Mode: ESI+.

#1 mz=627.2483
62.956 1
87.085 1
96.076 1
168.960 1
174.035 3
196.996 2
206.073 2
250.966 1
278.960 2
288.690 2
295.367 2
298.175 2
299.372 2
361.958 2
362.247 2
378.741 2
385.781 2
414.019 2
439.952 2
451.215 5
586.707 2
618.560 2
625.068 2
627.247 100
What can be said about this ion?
Ion formula probably C24H44NaO17+. Another ion of the same compound would help confirm this. CE 10.

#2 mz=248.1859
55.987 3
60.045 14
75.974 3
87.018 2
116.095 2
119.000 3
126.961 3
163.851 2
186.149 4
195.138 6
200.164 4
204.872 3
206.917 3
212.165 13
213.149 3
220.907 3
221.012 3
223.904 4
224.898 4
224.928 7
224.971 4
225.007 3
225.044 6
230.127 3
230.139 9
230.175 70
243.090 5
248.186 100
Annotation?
Ion C12H26NO4+, likely [M+H]+ of C12H25NO4; structure open. CE 15.
Possible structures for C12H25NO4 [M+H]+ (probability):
  2-hexyl-6-(hydroxymethyl)piperidine-3,4,5-triol, CCCCCCC1NC(CO)C(O)C(O)C1O (0.19)
  CCCCCCC(O)C1NC(CO)C(O)C1O (0.12)
  1-hexyl-2-(hydroxymethyl)piperidine-3,4,5-triol, CCCCCCN1CC(O)C(O)C(O)C1CO (0.10)
  something else (0.59)
Peak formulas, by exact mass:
  248.186 C12H26NO4+ (precursor)
  230.175 C12H24NO3+
  213.149 C12H21O3+
  212.165 C12H22NO2+
  200.164 C11H22NO2+
  195.138 C12H19O2+
  186.149 C10H20NO2+
  60.045 C2H6NO+

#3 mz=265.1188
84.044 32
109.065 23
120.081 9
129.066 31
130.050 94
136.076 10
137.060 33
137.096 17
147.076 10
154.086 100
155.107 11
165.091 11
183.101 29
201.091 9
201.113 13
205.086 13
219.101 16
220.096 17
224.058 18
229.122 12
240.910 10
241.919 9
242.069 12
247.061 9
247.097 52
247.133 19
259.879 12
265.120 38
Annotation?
Ion formula probably C13H17N2O4+. Likely class: Carboxylic acids and derivatives. CE 15.
Possible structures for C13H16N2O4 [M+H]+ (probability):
  Phenylacetylglutamine, NC(=O)CCC(NC(=O)Cc1ccccc1)C(=O)O (0.32)
  N-(3,5-dimethoxyphenyl)-5-oxopyrrolidine-2-carboxamide, COc1cc(NC(=O)C2CCC(=O)N2)cc(OC)c1 (0.06)
  something else (0.62)
Peak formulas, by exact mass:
  265.120 C13H17N2O4+ (precursor)
  220.096 C12H14NO3+
  205.086 C12H13O3+
  183.101 C10H15O3+
  165.091 C10H13O2+
  155.107 C9H15O2+
  154.086 C8H12NO2+
  147.076 C5H11N2O3+
  137.096 C9H13O+
  137.060 C8H9O2+
  136.076 C8H10NO+
  130.050 C5H8NO3+
  129.066 C5H9N2O2+
  120.081 C8H10N+
  109.065 C7H9O+
  84.044 C4H6NO+

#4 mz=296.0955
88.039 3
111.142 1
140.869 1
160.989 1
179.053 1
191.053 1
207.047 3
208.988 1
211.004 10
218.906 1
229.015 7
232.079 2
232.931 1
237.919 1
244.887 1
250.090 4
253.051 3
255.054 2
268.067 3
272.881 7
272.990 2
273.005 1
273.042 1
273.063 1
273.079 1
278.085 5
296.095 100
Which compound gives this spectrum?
Precursor loses H2O to 278.085, CH2O2 to 250.090, CH2O2 + H2O to 232.079. By mass alone: 88.039 C3H6NO2+. No formula scored well. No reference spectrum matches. CE 15.

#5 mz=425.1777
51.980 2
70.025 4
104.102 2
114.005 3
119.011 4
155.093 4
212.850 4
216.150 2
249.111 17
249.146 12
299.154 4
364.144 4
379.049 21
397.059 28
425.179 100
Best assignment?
Ion formula probably C19H30NaO9+. A better scan would help confirm this. CE 15.

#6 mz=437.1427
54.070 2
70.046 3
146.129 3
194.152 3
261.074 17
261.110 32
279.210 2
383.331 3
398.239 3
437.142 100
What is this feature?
Ion formula probably C19H26NaO10+. CE 15.
Peak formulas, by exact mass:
  437.142 C19H26NaO10+ (precursor)
  261.110 C13H18NaO4+
  261.074 C12H14NaO5+

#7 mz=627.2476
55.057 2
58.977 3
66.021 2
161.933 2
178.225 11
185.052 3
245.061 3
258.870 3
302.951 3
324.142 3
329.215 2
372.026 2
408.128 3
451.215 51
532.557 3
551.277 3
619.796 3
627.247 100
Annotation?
Ion C24H44NaO17+, likely [M+Na]+ of C24H44O17; structure open. Another ion of the same compound would help confirm this. CE 15.
Peak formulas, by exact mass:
  627.247 C24H44NaO17+ (precursor)
  451.215 C18H36NaO11+
  245.061 C17H9O2+

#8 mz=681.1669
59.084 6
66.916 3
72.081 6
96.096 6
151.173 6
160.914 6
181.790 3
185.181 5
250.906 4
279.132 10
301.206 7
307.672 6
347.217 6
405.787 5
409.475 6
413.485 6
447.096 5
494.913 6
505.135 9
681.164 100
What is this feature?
Ion formula probably C30H33O18+. A better scan would help confirm this. CE 15.

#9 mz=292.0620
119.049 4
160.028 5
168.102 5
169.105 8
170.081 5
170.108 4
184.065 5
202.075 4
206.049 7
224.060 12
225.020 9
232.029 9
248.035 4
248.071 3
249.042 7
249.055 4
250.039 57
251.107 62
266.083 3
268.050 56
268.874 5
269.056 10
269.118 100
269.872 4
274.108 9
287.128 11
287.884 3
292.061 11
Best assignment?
Ion formula C12H15NNaO4S+; adduct and structure open. A better scan would help confirm this. Much of the strong signal is not assigned to this ion. CE 20.

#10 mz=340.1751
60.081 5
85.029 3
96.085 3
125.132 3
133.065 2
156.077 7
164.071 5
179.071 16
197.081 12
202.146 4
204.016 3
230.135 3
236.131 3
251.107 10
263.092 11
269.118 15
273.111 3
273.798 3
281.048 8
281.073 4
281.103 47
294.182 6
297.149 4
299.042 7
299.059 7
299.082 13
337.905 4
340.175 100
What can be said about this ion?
Precursor loses C3H9N to 281.103. By mass alone: 156.077 C6H10N3O2+, 125.132 C9H17+, 85.029 C4H5O2+, 60.081 C3H10N+. Formula candidates: C17H26NO6+ 0.23. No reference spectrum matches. CE 20.

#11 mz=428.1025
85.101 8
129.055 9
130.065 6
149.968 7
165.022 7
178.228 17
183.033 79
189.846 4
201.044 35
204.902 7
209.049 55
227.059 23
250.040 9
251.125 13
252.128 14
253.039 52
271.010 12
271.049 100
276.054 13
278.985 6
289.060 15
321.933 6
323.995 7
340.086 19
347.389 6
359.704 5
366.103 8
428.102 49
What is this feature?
By mass alone: 129.055 C6H9O3+, 85.101 C6H13+. Formula candidates: C13H27NNaO9S2+ 0.23. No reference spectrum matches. CE 20.

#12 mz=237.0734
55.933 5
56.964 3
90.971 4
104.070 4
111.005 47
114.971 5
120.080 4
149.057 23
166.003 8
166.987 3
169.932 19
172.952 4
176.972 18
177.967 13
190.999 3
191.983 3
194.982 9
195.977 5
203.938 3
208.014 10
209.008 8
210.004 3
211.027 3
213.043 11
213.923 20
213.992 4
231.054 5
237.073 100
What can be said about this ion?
Ion formula C10H14NaO5+; adduct and structure open. A better scan would help confirm this. CE 25.

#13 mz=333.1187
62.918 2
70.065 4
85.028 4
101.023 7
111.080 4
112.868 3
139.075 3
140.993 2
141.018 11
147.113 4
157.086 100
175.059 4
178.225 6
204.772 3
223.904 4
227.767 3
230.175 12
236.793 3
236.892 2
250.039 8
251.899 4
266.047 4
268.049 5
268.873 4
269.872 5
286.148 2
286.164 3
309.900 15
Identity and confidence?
Ion formula probably C14H21O9+. A better scan would help confirm this. CE 25.
Peak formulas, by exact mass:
  157.086 C8H13O3+
  141.018 C6H5O4+
  111.080 C7H11O+
  101.023 C4H5O3+

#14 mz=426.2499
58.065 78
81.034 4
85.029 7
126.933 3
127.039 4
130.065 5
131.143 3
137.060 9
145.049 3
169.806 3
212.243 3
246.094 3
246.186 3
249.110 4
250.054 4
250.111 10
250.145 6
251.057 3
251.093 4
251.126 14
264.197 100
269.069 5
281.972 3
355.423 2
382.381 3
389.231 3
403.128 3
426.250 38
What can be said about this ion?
Ion formula probably C22H36NO7+. CE 25.
Peak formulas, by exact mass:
  426.250 C22H36NO7+ (precursor)
  264.197 C16H26NO2+
  137.060 C8H9O2+
  130.065 C9H8N+
  127.039 C6H7O3+
  85.029 C4H5O2+
  58.065 C3H8N+

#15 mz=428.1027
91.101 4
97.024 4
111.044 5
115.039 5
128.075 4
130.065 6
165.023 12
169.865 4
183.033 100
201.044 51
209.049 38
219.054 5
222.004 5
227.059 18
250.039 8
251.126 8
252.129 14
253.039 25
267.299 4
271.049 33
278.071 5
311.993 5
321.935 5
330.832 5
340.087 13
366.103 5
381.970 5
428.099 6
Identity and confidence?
By mass alone: 130.065 C9H8N+, 111.044 C6H7O2+. No formula scored well. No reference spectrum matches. CE 25.

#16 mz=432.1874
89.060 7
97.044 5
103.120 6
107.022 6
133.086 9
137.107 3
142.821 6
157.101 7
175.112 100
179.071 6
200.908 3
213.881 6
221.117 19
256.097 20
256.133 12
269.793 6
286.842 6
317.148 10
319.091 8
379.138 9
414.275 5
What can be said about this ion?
Ion C19H30NO10+, likely [M+NH4]+ of C19H26O10; structure open. A better scan would help confirm this. CE 25.
Peak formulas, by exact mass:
  317.148 C14H23NO7+•
  256.133 C16H18NO2+
  221.117 C13H17O3+
  179.071 C10H11O3+
  175.112 C12H15O+
  157.101 C12H13+
  133.086 C6H13O3+
  89.060 C4H9O2+

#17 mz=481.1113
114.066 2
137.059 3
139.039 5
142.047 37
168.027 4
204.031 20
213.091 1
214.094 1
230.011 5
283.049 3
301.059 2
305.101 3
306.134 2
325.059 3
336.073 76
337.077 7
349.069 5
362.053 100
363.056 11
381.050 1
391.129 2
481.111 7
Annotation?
Ion C16H22N6NaO8S+, likely [M+Na]+ of C16H22N6O8S; structure open. Likely class: Purine nucleosides. CE 25.
Possible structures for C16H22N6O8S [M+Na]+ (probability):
  CSc1nc(NC(=O)NC(C(=O)O)C(C)O)c2ncn(C3OC(CO)C(O)C3O)c2n1 (0.48)
  CSc1nc(NC(=O)NC(C(=O)O)C(C)O)c2ncn(C3(CO)OCC(O)C3O)c2n1 (0.03)
  something else (0.49)
Peak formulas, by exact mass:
  481.111 C16H22N6NaO8S+ (precursor)
  362.053 C12H13N5NaO5S+
  230.011 C7H5N5NaOS+
  142.047 C4H9NNaO3+
  139.039 C7H7O3+

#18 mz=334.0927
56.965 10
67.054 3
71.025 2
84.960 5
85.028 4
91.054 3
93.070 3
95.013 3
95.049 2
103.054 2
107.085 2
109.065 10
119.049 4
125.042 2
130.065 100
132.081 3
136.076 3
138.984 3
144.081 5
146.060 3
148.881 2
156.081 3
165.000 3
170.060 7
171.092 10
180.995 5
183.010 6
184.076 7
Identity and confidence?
Ion formula probably C16H16NO7+. CE 60.
Peak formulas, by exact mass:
  184.076 C12H10NO+
  170.060 C11H8NO+
  144.081 C10H10N+
  130.065 C9H8N+
  109.065 C7H9O+
  85.028 C4H5O2+

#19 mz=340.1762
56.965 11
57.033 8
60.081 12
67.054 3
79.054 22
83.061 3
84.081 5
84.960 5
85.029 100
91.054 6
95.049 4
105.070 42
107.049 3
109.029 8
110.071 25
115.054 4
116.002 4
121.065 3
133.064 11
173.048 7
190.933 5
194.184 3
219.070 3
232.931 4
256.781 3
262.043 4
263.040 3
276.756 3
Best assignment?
Ion formula C17H26NO6+; adduct and structure open. Likely class: Fatty Acyls. CE 60.
Peak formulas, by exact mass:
  133.064 C9H9O+
  115.054 C9H7+
  109.029 C6H5O2+
  105.070 C8H9+
  91.054 C7H7+
  85.029 C4H5O2+
  84.081 C5H10N+
  79.054 C6H7+
  60.081 C3H10N+
  57.033 C3H5O+

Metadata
Source given for the study: Homo sapiens
Title: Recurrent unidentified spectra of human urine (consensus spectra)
